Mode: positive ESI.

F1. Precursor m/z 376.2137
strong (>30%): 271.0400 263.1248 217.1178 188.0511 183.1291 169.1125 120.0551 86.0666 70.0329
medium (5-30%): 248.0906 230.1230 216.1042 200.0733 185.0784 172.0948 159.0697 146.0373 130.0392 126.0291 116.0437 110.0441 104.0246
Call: Low-mass fragments fit 130.0392 C7H4N3+, 120.0551 C6H6N3+. No confident formula. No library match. It comes off at 2.9 min.

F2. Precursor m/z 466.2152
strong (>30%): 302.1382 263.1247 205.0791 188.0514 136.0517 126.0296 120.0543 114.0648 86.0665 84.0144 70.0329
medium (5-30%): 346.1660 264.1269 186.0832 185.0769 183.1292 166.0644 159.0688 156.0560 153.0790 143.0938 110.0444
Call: No confident formula. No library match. It comes off at 2.9 min.

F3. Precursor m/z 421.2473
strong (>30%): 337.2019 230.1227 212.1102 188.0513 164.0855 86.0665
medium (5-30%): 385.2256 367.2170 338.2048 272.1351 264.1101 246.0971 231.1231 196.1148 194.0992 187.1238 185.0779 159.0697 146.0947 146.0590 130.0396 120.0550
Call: Mass differences fit 2 H2O to 385.2256. Low-mass fragments fit 130.0396 C7H4N3+, 120.0550 C6H6N3+. No confident formula. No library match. It comes off at 3.0 min.

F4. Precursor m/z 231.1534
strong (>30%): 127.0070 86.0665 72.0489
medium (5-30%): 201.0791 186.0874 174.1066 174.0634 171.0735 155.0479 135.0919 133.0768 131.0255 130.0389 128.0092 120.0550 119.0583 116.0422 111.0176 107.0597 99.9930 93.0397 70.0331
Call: No confident formula. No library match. It comes off at 3.0 min.

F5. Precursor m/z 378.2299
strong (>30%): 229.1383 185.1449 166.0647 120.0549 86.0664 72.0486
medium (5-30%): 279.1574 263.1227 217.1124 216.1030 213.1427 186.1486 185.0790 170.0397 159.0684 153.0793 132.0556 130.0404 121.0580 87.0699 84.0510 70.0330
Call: Low-mass fragments fit 132.0556 C7H6N3+, 120.0549 C6H6N3+. No confident formula. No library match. It comes off at 3.0 min.

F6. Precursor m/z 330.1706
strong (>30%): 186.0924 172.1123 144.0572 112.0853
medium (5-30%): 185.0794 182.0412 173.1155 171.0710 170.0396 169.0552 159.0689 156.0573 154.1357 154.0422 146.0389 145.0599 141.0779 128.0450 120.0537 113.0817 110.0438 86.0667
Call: Ion C19H24NO4+, likely [M+H]+ of C19H23NO4; structure open. Estimated probability 0.82. It comes off at 3.1 min.
Structure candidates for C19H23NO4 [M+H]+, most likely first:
COc1ccc(-c2ccc(CCC(=O)O)n2CC2CCCO2)cc1 (14%)
other (86%)
Peak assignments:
144.0572 C10H8O+•
154.0422 C11H6O+•
156.0573 C11H8O+•
172.1123 C12H14N+

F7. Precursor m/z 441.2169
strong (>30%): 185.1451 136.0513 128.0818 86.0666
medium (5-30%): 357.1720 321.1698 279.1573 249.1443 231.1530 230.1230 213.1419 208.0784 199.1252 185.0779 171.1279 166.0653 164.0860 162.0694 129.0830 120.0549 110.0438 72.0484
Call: Low-mass fragments fit 128.0818 C5H10N3O+, 120.0549 C6H6N3+. No confident formula. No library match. It comes off at 3.1 min.

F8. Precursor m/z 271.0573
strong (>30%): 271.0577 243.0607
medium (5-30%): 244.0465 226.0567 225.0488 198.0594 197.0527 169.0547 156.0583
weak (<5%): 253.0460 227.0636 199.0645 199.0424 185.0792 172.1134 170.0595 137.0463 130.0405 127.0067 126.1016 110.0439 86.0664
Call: Mass differences fit HCN to 244.0465, CO to 243.0607. No confident formula. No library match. It comes off at 3.2 min.

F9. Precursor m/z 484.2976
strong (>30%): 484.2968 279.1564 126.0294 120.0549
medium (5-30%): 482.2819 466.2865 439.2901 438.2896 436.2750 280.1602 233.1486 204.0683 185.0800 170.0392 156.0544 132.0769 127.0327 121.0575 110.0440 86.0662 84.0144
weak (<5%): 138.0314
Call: Mass differences fit CH2O2 to 438.2896. Low-mass fragments fit 120.0549 C6H6N3+. No confident formula. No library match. It comes off at 3.2 min.

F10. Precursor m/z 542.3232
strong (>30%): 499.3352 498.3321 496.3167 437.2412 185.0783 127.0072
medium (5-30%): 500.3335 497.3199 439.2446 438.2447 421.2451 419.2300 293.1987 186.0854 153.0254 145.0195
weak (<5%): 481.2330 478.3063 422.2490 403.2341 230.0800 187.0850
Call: Mass differences fit CO2 to 498.3321, CH2O2 to 496.3167. No confident formula. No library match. It comes off at 3.4 min.

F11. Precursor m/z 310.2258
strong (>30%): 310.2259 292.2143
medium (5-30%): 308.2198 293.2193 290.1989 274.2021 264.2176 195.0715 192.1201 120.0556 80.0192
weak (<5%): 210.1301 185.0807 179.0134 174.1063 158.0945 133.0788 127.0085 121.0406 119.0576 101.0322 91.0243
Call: Mass differences fit H2O to 292.2143. Low-mass fragments fit 120.0556 C6H6N3+. Ranked ion formulas (unconfirmed): C15H28N5O2+ (score 0.24, explains 39%). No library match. It comes off at 3.5 min.

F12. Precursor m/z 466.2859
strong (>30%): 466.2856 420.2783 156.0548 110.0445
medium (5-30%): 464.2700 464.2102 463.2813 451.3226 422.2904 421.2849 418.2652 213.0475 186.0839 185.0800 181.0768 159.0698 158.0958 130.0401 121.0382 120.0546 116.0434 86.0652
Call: Mass differences fit CH2O2 to 420.2783. Low-mass fragments fit 158.0958 C11H12N+, 156.0548 C9H6N3+. No confident formula. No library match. It comes off at 3.5 min.

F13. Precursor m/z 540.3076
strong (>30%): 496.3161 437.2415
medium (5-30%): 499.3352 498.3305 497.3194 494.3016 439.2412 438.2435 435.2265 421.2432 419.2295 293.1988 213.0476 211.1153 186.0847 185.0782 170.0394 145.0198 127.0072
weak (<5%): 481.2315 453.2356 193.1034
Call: Mass differences fit CO2 to 496.3161, CH2O2 to 494.3016. No confident formula. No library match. It comes off at 3.5 min.

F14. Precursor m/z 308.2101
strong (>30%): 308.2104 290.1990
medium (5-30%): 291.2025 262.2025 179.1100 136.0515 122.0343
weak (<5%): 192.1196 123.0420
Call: Mass differences fit H2O to 290.1990. Ranked ion formulas (unconfirmed): C13H31N3O3P+ (score 0.16, explains 47%). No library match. It comes off at 3.5 min.

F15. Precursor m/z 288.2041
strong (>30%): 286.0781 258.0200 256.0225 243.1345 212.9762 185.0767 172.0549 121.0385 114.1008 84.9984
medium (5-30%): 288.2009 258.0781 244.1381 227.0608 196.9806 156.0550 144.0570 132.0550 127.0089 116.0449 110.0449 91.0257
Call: No confident formula. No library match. It comes off at 3.5 min.

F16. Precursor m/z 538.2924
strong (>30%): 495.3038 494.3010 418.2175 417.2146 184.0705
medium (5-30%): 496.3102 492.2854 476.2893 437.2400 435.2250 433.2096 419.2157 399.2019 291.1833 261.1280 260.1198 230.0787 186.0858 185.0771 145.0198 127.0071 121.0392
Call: Mass differences fit CO2 to 494.3010, CH2O2 to 492.2854. No confident formula. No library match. It comes off at 3.6 min.

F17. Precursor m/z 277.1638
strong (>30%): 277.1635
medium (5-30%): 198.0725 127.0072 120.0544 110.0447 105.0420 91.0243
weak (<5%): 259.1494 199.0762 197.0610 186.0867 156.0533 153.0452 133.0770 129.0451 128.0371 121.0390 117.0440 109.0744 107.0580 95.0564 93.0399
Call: Low-mass fragments fit 117.0440 C7H5N2+. No confident formula. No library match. It comes off at 3.6 min.

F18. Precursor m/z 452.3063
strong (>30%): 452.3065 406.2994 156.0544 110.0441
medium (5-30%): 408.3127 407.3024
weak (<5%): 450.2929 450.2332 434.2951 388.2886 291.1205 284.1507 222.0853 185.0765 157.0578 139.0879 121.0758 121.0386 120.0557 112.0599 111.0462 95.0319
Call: Mass differences fit CH2O2 to 406.2994. Low-mass fragments fit 121.0758 C7H9N2+. No confident formula. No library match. It comes off at 3.6 min.

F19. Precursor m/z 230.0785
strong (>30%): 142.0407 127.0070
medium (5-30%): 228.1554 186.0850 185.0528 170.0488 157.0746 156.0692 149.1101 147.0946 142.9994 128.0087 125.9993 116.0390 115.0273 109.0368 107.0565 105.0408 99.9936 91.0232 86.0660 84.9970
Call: No confident formula. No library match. It comes off at 3.7 min.

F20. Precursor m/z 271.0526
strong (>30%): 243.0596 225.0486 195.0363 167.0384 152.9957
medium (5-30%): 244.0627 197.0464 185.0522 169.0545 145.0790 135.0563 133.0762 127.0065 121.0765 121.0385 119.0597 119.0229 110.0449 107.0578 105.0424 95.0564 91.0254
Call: Mass differences fit C3H2O3 to 185.0522. Low-mass fragments fit 133.0762 C8H9N2+, 119.0597 C7H7N2+. No confident formula. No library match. It comes off at 3.7 min.

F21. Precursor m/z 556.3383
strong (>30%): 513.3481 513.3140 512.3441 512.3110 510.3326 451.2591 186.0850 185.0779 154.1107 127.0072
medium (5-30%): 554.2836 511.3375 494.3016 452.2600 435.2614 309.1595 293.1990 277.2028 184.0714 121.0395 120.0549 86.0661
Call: Mass differences fit CH2O2 to 510.3326. Low-mass fragments fit 120.0549 C6H6N3+. No confident formula. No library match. It comes off at 3.7 min.

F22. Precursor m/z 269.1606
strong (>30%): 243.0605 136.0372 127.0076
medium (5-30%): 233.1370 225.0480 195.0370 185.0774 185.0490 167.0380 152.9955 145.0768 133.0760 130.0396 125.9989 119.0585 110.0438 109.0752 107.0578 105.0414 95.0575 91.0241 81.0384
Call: Low-mass fragments fit 133.0760 C8H9N2+, 109.0752 C6H9N2+. No confident formula. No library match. It comes off at 3.7 min.

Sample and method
Species: Coprinellus micaceus
Mass spectrometer: impact HD
Setting: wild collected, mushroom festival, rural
Extract: methanol
Material: mushroom fruiting body tissue
Study: Mount Pisgah Mushrooms 2019 Samples
